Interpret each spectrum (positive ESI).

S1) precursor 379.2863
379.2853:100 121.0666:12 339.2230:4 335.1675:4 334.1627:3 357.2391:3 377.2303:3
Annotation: Best ion formula, uncertain: C23H39O4+. This scan alone may not settle the call. Eluted at 8.1 min.

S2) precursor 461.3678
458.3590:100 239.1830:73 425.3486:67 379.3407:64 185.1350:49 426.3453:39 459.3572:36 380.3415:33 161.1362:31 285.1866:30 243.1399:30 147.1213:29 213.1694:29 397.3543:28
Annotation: Precursor loses 2 H2O to 425.3486, CH2O2 + H2O to 397.3543. No formula scored well. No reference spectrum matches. Eluted at 8.0 min.

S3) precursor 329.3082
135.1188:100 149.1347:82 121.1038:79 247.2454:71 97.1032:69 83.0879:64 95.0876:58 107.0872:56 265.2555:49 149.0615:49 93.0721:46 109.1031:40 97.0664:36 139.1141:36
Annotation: No formula scored well. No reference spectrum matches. Eluted at 8.5 min.

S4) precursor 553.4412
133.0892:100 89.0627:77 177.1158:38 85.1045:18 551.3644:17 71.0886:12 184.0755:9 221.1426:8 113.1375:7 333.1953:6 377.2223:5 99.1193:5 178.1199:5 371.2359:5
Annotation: Best ion formula, uncertain: C28H61N2O8+. This ion alone may not settle the call. Eluted at 7.3 min.
Annotated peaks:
  184.0755 C12H10NO+
  177.1158 C11H15NO+•
  133.0892 C9H11N+•

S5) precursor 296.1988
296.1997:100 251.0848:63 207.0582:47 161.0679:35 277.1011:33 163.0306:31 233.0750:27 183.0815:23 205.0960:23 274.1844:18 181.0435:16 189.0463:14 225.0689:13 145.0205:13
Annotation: Best ion formula, uncertain: C15H26N3O3+. The call may need more than this one scan. Some main peaks are unassigned, so the spectrum may be mixed. Eluted at 7.5 min.

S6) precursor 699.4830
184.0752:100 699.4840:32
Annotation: Tentatively the lipid PC 30:4 (C38H68NO8P, [M+H]+). The selected precursor is its M+1 isotope peak. Eluted at 9.0 min.

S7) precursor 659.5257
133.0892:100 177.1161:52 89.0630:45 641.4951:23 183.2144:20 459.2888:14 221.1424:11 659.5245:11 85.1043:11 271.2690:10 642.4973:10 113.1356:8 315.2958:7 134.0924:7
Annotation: Best ion formula, uncertain: C39H72NaO6+. The call may need more than this one scan. Some main peaks are unassigned, so the spectrum may be mixed. Eluted at 7.5 min.

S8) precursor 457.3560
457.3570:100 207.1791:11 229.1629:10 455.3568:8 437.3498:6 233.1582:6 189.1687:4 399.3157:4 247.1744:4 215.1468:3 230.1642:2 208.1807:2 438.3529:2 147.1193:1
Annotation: Precursor loses HF to 437.3498. No formula scored well. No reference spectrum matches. Eluted at 7.6 min.

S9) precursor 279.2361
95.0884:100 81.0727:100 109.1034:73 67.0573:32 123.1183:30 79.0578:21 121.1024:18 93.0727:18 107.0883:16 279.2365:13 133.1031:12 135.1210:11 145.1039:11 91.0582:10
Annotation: No formula scored well. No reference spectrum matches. Eluted at 7.7 min.

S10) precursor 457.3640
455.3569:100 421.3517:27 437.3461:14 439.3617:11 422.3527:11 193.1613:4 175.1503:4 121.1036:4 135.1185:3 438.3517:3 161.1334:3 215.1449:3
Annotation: Candidate ion formulas, none certain: C30H49O3+ (score 0.13, explains 56%). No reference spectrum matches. Eluted at 8.1 min.

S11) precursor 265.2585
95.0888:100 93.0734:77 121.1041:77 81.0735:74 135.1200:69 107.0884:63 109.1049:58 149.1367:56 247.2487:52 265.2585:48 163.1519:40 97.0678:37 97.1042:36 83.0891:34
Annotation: Precursor loses H2O to 247.2487. No formula scored well. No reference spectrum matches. Eluted at 7.2 min.

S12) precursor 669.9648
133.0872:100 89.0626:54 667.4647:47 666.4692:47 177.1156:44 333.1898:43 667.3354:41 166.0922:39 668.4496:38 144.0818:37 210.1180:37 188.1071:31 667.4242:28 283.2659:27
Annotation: Small ions: 144.0818 C10H10N+, 133.0872 C6H13O3+. Often a marker: 133.0872 (polyethylene glycol unit); isomers are possible. No formula scored well. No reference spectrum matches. Eluted at 8.4 min.

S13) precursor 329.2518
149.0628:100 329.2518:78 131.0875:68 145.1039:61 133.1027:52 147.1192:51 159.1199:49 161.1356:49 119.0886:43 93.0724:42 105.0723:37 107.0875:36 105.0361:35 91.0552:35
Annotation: Small ions: 91.0552 C7H7+. Often a marker: 91.0552 (benzyl or tropylium); isomers are possible. No formula scored well. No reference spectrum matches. Eluted at 7.9 min.

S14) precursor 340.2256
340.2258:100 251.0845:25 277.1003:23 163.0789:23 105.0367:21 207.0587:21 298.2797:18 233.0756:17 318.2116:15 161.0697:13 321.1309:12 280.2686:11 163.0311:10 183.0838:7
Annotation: No formula scored well. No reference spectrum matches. Eluted at 7.5 min.

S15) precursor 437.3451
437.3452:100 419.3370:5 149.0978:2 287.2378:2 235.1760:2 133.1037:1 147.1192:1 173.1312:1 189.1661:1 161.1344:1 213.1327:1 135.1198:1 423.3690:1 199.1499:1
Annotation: Precursor loses H2O to 419.3370. No formula scored well. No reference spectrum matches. Eluted at 8.9 min.

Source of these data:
Source: Homo sapiens
Mass spectrometer: maXis
Study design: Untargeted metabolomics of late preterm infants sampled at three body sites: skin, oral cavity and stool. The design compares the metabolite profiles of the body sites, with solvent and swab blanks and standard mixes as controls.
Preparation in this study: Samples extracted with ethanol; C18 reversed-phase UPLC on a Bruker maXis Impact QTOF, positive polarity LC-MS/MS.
Clinical group: healthy late preterm infant
Material: feces
Method: C18 RP-UPLC maXis Impact positive mode
Repository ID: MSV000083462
